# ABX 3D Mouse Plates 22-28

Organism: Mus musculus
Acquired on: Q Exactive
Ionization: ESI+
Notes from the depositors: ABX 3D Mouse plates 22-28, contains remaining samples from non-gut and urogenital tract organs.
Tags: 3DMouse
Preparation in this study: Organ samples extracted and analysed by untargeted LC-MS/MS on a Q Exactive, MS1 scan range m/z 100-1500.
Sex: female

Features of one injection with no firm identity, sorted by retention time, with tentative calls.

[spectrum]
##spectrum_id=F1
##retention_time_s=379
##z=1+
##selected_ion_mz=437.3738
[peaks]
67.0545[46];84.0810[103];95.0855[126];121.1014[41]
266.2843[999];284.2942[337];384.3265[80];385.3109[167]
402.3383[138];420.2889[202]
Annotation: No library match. Tentative formulas, best first: C26H49N2O3+ (score 0.46, explains 65%). Small ions: 95.0855 C7H11+, 84.0810 C5H10N+.

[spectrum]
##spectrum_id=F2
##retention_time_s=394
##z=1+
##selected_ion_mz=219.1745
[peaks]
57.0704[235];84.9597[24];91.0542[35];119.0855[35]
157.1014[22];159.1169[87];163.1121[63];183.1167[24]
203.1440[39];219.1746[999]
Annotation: Likely formula C15H22O ([M+H]+, ion C15H23O+). Estimated probability 0.82.
Ranked candidates for C15H22O [M+H]+: 3,5-Di-tert-butylbenzaldehyde, CC(C)(C)c1cc(C=O)cc(C(C)(C)C)c1 0.20; other 0.80
Fragment ions: 57.0704: C4H9+; 91.0542: C7H7+; 119.0855: C9H11+; 157.1014: C12H13+ (loss of C3H10O); 159.1169: C12H15+ (loss of C3H8O); 163.1121: C11H15O+ (loss of C4H8); 203.1440: C14H19O+ (loss of CH4); 219.1746: precursor

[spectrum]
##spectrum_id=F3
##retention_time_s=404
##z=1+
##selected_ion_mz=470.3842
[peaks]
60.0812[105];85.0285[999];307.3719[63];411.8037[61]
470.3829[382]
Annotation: Best ion formula, uncertain: C27H52NO5+. Estimated probability 0.64.
Fragment ions: 60.0812: C3H10N+; 85.0285: C4H5O2+; 470.3829: precursor

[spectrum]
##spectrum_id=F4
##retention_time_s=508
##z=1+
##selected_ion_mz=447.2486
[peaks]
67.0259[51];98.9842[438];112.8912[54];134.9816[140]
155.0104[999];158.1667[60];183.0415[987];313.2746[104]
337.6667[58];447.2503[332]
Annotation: Best ion formula, uncertain: C20H41NaO7P+. A better scan would help confirm this. Estimated probability 0.67.
Ranked candidates for C20H41O7P [M+Na]+: CCCCCCCCCCCCCCCC(=O)OCC(O)COP(=O)(O)OC 0.38; other 0.62
Fragment ions: 134.9816: CH5NaO4P+; 313.2746: C19H37O3+; 447.2503: precursor

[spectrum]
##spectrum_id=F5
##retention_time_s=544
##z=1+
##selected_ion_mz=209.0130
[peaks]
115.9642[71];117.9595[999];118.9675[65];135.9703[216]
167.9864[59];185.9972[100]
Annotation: Reads as inorganic or metal-containing ion. Estimated probability 0.80.

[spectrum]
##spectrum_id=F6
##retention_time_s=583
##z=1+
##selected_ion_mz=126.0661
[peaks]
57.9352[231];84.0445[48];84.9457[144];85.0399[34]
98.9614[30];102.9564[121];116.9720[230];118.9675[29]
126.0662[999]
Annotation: Best ion formula, uncertain: C5H8N3O+.

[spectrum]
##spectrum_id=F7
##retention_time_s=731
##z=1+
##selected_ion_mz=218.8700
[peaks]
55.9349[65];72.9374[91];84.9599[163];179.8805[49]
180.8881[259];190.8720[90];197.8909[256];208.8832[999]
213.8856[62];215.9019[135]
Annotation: Reads as inorganic or metal-containing ion. Estimated probability 0.80.
